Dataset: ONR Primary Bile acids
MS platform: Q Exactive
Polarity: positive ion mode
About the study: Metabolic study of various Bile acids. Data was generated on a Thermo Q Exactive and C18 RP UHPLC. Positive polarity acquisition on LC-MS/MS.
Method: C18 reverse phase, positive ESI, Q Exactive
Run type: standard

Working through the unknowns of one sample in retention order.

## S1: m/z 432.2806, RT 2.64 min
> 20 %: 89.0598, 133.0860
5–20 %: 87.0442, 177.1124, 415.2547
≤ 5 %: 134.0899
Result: [M+NH4]+ of C18H38O10, probably Nonaethylene glycol, OCCOCCOCCOCCOCCOCCOCCOCCOCCO.
Peak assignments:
  87.0442 C4H7O2+
  89.0598 C4H9O2+ (*CCOCCO)
  133.0860 C6H13O3+ (*CCOCCOCCO)
  177.1124 C8H17O4+ (*CCOCCOCCOCCO)
  415.2547 C18H39O10+
Possible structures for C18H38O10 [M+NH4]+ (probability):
  Nonaethylene glycol, OCCOCCOCCOCCOCCOCCOCCOCCOCCO, p=0.88
  none of these, p=0.12

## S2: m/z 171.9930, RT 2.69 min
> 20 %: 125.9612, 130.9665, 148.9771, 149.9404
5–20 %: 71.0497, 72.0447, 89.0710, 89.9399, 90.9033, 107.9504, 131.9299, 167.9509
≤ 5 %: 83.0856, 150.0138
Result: Reads as inorganic or metal-containing ion.

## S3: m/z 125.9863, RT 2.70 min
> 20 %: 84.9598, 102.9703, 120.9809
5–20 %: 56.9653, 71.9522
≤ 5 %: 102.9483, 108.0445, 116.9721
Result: Reads as inorganic or metal-containing ion.

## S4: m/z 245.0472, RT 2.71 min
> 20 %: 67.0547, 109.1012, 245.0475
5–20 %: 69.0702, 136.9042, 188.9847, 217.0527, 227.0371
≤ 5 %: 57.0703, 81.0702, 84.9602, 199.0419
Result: Probably not a sample metabolite as such: iron adduct ion, FeC9H17O4+.

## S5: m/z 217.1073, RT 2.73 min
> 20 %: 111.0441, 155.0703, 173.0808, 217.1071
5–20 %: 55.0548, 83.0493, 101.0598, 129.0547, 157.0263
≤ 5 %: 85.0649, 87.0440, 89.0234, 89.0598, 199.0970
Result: [M+H]+ of C10H16O5; best candidate, uncertain: Lactone G (AA-DEG), O=C1CCCCC(=O)OCCOCCO1.
Peak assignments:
  55.0548 C4H7+
  83.0493 C5H7O+
  101.0598 C5H9O2+
  111.0441 C6H7O2+
  129.0547 C6H9O3+
  155.0703 C8H11O3+
  173.0808 C8H13O4+
  217.1071 C10H17O5+ precursor
Possible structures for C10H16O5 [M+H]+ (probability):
  Lactone G (AA-DEG), O=C1CCCCC(=O)OCCOCCO1, p=0.62
  none of these, p=0.38

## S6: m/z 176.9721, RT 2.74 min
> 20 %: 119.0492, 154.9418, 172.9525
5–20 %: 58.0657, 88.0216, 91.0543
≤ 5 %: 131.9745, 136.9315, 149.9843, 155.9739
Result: Probably not a sample metabolite as such: iron adduct ion, FeC3H7NO4+.

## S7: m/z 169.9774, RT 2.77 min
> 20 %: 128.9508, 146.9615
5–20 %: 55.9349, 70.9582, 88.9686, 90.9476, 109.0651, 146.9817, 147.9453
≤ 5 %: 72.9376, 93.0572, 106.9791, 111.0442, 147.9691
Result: Reads as inorganic or metal-containing ion.

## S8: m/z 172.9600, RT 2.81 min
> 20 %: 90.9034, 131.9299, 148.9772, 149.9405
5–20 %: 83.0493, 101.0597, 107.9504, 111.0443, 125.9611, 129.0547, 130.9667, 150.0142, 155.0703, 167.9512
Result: Reads as inorganic or metal-containing ion.

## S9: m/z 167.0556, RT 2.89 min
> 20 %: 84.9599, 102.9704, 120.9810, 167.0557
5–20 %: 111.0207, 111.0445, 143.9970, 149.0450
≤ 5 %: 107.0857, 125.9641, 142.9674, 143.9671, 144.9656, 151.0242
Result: Losses from the precursor: H2O to 149.0450. No formula scored well. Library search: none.

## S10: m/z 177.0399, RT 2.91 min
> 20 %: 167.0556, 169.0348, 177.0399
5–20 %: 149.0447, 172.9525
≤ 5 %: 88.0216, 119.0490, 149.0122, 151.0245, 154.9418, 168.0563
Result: Reads as siloxane background ion.

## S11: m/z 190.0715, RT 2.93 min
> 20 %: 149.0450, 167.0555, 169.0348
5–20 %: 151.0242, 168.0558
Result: Reads as siloxane background ion.

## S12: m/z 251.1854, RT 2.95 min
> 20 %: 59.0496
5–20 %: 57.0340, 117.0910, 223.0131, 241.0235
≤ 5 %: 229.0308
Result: [M+H]+ of C12H26O5; best candidate, uncertain: Tetrapropylene glycol, CC(O)COC(C)COC(C)COC(C)CO.
Peak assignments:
  57.0340 C3H5O+
  59.0496 C3H7O+
  117.0910 C6H13O2+
Possible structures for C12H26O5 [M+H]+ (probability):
  Tetrapropylene glycol, CC(O)COC(C)COC(C)COC(C)CO, p=0.52
  CC(O)COCC(C)OC(C)COCC(C)O, p=0.07
  1-[2-[2-(2-hydroxypropoxy)propoxy]propoxy]propan-2-ol, CC(O)COCC(C)OCC(C)OCC(C)O, p=0.06
  3-[3-[3-(3-hydroxypropoxy)propoxy]propoxy]propan-1-ol, OCCCOCCCOCCCOCCCO, p=0.04
  none of these, p=0.31

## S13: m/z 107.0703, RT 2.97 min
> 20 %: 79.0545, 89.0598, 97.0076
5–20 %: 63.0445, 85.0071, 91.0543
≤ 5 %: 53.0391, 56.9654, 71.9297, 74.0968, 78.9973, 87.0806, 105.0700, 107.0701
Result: [M+H]+ of C4H10O3; best candidate, uncertain: Diethylene glycol, OCCOCCO. The call may need more than this one scan.
Peak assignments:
  53.0391 C4H5+
  63.0445 C2H7O2+
  89.0598 C4H9O2+
  107.0701 C4H11O3+ precursor
Possible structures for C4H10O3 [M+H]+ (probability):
  Diethylene glycol, OCCOCCO, p=0.55
  none of these, p=0.45

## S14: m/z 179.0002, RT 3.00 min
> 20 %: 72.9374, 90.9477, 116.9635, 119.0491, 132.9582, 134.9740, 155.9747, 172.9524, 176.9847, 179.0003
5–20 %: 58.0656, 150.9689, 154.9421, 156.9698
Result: Reads as inorganic or metal-containing ion.

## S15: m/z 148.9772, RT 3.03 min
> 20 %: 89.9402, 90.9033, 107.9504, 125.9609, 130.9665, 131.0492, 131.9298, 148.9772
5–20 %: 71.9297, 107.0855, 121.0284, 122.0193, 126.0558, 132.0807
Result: Probably not a sample metabolite as such: iron adduct ion, FeC2H7NO3+.

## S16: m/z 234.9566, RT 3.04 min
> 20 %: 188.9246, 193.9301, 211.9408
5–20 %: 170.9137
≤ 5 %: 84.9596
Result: Reads as inorganic or metal-containing ion.

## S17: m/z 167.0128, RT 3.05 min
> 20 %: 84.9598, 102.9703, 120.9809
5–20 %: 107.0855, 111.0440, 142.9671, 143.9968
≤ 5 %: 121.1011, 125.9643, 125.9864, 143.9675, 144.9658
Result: Reads as inorganic or metal-containing ion.

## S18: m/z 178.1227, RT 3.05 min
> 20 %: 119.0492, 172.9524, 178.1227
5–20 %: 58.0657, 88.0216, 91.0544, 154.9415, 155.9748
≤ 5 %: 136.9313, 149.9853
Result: Tentative composition C11H16NO+. Much of the strong signal is not assigned to this ion.

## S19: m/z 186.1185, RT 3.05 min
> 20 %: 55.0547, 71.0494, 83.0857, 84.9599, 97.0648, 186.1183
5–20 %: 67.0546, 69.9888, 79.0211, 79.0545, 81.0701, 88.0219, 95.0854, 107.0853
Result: No formula scored well. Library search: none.

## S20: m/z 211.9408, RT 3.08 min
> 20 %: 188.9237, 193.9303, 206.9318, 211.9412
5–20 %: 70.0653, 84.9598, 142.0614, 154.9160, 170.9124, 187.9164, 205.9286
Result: Reads as inorganic or metal-containing ion.

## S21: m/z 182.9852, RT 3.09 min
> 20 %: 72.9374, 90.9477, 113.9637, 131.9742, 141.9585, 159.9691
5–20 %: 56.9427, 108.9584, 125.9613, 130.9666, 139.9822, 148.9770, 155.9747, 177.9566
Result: Reads as inorganic or metal-containing ion.

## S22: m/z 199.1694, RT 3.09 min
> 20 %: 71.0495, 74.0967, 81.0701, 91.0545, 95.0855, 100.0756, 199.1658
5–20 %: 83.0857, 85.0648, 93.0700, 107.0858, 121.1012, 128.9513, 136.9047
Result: C12H23O2+; most likely C12H22O2 as [M+H]+. No structure assigned.
Peak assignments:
  71.0495 C4H7O+
  81.0701 C6H9+
  83.0857 C6H11+
  85.0648 C5H9O+
  91.0545 C7H7+
  93.0700 C7H9+
  95.0855 C7H11+
  107.0858 C8H11+
  121.1012 C9H13+

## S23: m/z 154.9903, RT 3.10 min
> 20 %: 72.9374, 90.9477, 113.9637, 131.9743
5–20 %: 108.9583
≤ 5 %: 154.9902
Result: Reads as inorganic or metal-containing ion.

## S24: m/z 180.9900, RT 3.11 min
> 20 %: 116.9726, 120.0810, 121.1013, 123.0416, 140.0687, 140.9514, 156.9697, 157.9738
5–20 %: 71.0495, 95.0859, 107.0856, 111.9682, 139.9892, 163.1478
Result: Reads as inorganic or metal-containing ion. A better scan would help confirm this.

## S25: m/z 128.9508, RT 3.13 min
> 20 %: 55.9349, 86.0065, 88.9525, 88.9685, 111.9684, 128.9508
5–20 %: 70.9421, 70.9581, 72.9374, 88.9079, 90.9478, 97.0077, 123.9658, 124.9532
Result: Reads as inorganic or metal-containing ion.

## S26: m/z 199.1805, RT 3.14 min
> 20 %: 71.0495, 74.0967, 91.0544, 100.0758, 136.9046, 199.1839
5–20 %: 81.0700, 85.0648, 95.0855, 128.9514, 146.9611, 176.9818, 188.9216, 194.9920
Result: C11H23N2O+; most likely C11H22N2O as [M+H]+. No structure assigned. A better scan would help confirm this.
Peak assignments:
  71.0495 C4H7O+
  74.0967 C4H12N+
  81.0700 C6H9+
  85.0648 C5H9O+
  91.0544 C7H7+
  95.0855 C7H11+
  100.0758 C5H10NO+
Possible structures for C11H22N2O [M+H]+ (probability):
  3-cyclohexyl-1,1-diethylurea, CCN(CC)C(=O)NC1CCCCC1, p=0.19
  none of these, p=0.81

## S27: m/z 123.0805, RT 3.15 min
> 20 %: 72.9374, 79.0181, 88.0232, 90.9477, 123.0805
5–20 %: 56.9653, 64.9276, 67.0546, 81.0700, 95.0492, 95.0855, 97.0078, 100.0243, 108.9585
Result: C8H11O+; most likely C8H10O as [M+H]+. No structure assigned.

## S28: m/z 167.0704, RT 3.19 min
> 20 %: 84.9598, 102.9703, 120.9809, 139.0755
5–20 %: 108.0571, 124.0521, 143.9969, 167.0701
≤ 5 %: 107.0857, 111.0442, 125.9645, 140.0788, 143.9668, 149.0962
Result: Tentative composition C9H11O3+. Much of the strong signal is not assigned to this ion.

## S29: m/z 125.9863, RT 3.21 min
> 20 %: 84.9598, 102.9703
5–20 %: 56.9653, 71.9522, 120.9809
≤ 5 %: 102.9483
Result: Reads as inorganic or metal-containing ion.
